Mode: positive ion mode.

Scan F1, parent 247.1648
107.964;93
124.085;1000 <C6H10N3+>
206.147;78
219.070;68
247.165;574 <C12H19N6+ precursor>
-> Best ion formula, uncertain: C12H19N6+. A better scan would help confirm this. Confidence 0.83. Retention time: 8.1 min.

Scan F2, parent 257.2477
103.078;212
107.085;107 <C8H11+>
117.091;115 <C6H13O2+>
201.185;119 <C12H25O2+ (loss of C4H8)>
257.248;1000 <C16H33O2+ precursor>
-> Composition C16H33O2+; not identified further. Class: Fatty Acyls. Confidence 1.00. Retention time: 7.7 min.

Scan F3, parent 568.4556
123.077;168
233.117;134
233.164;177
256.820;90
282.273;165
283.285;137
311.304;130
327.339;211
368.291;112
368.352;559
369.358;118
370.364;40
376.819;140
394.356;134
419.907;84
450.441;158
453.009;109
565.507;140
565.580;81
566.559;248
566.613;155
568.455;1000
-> Best ion formula, uncertain: C33H62NO6+. A better scan would help confirm this. Retention time: 7.5 min.

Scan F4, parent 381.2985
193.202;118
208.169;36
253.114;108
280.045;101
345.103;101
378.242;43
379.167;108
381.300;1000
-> Composition C21H42NaO4+; not identified further. Another ion of the same compound would help confirm this. Retention time: 7.9 min.

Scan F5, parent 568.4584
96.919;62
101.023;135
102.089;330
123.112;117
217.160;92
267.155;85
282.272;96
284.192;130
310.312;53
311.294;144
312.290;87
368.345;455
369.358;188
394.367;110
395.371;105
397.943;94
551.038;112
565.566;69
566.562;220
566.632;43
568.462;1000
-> Best ion formula, uncertain: C33H62NO6+. A better scan would help confirm this. Retention time: 7.5 min.

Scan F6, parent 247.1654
97.099;166 <C7H13+>
124.088;1000 <C6H10N3+>
125.091;173
247.166;307 <C12H19N6+ precursor>
-> Composition C12H19N6+; not identified further. A better scan would help confirm this. Confidence 0.92. Retention time: 7.5 min.

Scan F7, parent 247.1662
107.960;141
124.088;1000 <C6H10N3+>
165.116;244
189.111;92 <C10H13N4+ (loss of C2H6N2)>
206.138;114 <C10H16N5+ (loss of C2H3N)>
247.164;471 <C12H19N6+ precursor>
-> Best ion formula, uncertain: C12H19N6+. Confidence 0.73. Retention time: 7.6 min.

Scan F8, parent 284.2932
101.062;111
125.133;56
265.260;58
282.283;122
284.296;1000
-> Best ion formula, uncertain: C18H38NO+. Retention time: 7.8 min.

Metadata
Sample origin: Staphylococcus aureus
Acquired on: maXis
This injection: clinical group: atopic dermatitis; material: bacterial isolate extract; extract: ethyl acetate/methanol 50/50, SPE Oasis HLB
Dataset: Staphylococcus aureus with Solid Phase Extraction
